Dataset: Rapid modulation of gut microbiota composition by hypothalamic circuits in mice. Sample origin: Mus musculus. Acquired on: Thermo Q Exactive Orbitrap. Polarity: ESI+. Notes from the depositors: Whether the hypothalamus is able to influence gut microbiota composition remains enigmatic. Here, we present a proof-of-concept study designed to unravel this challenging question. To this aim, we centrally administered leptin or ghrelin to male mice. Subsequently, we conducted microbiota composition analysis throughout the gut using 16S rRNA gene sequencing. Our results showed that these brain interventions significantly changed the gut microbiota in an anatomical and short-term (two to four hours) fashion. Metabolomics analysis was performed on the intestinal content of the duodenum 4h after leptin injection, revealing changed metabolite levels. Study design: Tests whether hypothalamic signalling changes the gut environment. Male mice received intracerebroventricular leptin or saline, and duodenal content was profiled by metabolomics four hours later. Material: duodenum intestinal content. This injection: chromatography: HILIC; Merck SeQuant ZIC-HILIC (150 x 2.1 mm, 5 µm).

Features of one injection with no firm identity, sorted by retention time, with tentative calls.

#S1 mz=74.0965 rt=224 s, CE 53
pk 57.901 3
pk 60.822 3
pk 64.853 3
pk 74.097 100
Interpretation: Composition C4H12N+; not identified further. A better scan would help confirm this.

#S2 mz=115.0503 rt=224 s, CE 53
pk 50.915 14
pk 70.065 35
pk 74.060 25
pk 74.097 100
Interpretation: Best ion formula, uncertain: C4H7N2O2+. A better scan would help confirm this. Much of the strong signal is not assigned to this ion.

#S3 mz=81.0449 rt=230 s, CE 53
pk 51.986 3
pk 52.073 2
pk 53.998 53
pk 54.034 100 C3H4N+ (HCN lost)
pk 81.045 68 C4H5N2+ (precursor)
Interpretation: Best ion formula, uncertain: C4H5N2+. Confidence 0.52.
Candidates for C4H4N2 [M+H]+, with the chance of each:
Pyrimidine, c1cncnc1: 17%
Pyrazine, c1cnccn1: 3%
none of these: 80%

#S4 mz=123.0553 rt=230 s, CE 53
pk 53.039 4 C4H5+ (C2H2N2O lost)
pk 74.905 2
pk 80.050 50 C5H6N+ (HNCO lost)
pk 92.003 4
pk 96.045 15 C5H6NO+ (HCN lost)
pk 123.056 100 C6H7N2O+ (precursor)
Interpretation: [M+H]+ of C6H6N2O, probably Nicotinamide, NC(=O)c1cccnc1. Class: Pyridines and derivatives. Confidence 0.89.
Candidates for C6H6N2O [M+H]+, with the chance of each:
Nicotinamide, NC(=O)c1cccnc1: 89%
Isonicotinamide, NC(=O)c1ccncc1: 4%
none of these: 7%

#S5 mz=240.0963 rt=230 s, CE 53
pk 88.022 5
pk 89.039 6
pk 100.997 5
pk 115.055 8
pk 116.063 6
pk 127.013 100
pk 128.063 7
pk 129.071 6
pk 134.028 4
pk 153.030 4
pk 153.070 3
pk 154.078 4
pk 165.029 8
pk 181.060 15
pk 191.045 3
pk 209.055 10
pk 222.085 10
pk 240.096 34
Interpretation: Composition C13H17ClNO+; not identified further. What was isolated is the M+2 isotope of that ion.

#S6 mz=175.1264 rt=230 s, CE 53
pk 75.026 100 C3H7S+
pk 175.126 23 C8H19N2S+ (precursor)
Interpretation: Ion C8H19N2S+, likely [M+H]+ of C8H18N2S; structure open. Confidence 0.79.

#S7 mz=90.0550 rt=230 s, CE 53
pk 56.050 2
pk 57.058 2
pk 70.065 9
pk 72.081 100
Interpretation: Composition C3H8NO2+; not identified further. Much of the strong signal is not assigned to this ion. The spectrum may be mixed.

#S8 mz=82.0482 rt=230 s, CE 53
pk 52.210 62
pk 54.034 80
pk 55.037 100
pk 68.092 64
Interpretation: Composition C4H5N2+; not identified further. What was isolated is the M+1 isotope of that ion.
